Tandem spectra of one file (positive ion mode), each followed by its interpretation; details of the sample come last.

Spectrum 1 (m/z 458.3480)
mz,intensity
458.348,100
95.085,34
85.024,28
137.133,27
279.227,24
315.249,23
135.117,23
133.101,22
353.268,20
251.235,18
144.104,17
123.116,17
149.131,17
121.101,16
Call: Composition C25H48NO6+; not identified further. This scan alone may not settle the call. RT 177 s.

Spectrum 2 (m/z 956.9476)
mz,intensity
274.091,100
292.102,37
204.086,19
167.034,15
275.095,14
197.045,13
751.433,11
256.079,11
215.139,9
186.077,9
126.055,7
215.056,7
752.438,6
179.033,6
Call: Low-mass fragments fit 126.055 C6H8NO2+. RT 113 s.

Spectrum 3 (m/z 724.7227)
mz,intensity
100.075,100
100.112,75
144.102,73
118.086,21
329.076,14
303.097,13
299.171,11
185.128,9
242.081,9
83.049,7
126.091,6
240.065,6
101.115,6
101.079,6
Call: Low-mass fragments fit 144.102 C7H14NO2+, 126.091 C7H12NO+, 118.086 C5H12NO2+, 100.112 C6H14N+, 100.075 C5H10NO+, 83.049 C5H7O+. RT 104 s.

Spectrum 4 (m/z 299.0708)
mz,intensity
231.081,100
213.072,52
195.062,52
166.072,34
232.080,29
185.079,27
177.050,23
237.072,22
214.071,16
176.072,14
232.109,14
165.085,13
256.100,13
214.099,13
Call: No confident match or formula. RT 30 s.

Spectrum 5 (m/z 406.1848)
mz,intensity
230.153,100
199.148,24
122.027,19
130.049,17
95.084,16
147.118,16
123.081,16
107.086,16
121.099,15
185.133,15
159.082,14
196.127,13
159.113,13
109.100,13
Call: Ion formula probably C21H28NO7+. RT 140 s.

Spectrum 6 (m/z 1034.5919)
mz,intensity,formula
462.267,100,
480.277,48,
463.270,34,
498.287,25,
481.280,18,
337.252,18,C24H33O+
499.289,10,
464.267,10,
516.299,9,
482.279,6,
338.256,6,
Call: Ion formula probably C46H92N5O16S2+. This ion alone may not settle the call. Confidence 0.59. RT 137 s.

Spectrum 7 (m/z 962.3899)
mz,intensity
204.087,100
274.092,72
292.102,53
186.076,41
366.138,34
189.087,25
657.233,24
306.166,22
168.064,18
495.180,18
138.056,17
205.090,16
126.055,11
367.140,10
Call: Low-mass fragments fit 168.064 C8H10NO3+, 126.055 C6H8NO2+. RT 45 s.

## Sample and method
Sample origin: Mus musculus
MS platform: impact
Genotype: ApoE knockout
Material: feces
Project: ApoE-Knockout Mice Hypoxia Antibiotics
Tags: Fecal, Mouse, Hypoxia
